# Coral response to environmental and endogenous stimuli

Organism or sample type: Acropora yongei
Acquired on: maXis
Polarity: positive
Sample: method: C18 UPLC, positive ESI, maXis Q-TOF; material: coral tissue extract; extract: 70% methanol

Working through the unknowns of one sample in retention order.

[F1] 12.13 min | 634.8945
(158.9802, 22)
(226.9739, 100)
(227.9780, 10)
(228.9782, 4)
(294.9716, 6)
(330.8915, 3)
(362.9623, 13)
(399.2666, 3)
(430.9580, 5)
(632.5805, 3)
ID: Likely inorganic or metal-containing ion. Estimated probability 0.80.

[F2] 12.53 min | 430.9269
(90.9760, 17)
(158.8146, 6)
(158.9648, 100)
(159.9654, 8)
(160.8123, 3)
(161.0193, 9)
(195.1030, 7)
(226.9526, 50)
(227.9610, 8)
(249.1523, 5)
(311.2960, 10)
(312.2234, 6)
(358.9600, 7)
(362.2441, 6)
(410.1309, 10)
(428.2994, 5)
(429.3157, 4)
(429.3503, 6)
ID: Likely inorganic or metal-containing ion. Estimated probability 0.80.

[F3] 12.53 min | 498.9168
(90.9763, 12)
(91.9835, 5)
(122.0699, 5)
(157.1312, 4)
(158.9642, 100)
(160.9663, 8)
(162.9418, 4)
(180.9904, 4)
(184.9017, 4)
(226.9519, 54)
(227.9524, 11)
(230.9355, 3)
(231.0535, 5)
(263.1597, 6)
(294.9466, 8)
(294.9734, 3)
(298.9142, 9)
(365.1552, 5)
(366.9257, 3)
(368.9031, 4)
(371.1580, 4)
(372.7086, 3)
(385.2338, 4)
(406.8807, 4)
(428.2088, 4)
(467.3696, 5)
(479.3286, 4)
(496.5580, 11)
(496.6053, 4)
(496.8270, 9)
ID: Likely inorganic or metal-containing ion. A better scan would help confirm this. Estimated probability 0.66.

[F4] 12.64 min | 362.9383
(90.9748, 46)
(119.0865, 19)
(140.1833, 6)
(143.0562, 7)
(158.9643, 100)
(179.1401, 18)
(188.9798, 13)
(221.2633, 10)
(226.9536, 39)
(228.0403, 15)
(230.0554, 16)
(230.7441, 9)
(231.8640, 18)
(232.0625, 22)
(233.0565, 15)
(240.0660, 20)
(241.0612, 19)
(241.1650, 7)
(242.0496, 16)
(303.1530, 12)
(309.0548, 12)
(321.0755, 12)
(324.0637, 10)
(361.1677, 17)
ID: Likely inorganic or metal-containing ion. A better scan would help confirm this. Estimated probability 0.64.

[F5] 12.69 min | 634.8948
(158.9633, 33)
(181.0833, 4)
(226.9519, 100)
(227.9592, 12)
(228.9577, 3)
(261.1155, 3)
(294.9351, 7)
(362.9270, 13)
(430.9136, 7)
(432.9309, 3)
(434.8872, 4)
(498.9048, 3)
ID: Likely inorganic or metal-containing ion. Estimated probability 0.80.

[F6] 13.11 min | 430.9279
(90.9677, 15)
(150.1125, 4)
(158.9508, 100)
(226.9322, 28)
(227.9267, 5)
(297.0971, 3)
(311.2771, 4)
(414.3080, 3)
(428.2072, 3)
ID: Likely inorganic or metal-containing ion. Estimated probability 0.80.

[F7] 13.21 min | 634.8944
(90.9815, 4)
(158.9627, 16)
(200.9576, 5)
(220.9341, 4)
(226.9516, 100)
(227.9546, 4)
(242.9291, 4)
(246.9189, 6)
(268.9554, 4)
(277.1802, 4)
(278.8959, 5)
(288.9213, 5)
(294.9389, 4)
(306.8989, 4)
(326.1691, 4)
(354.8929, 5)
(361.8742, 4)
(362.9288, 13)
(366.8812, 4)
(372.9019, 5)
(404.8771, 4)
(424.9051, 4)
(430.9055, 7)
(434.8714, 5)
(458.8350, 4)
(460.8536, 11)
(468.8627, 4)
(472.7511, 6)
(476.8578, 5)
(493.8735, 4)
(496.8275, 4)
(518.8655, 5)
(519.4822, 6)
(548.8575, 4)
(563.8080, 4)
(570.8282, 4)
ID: Likely inorganic or metal-containing ion. A better scan would help confirm this. Estimated probability 0.78.
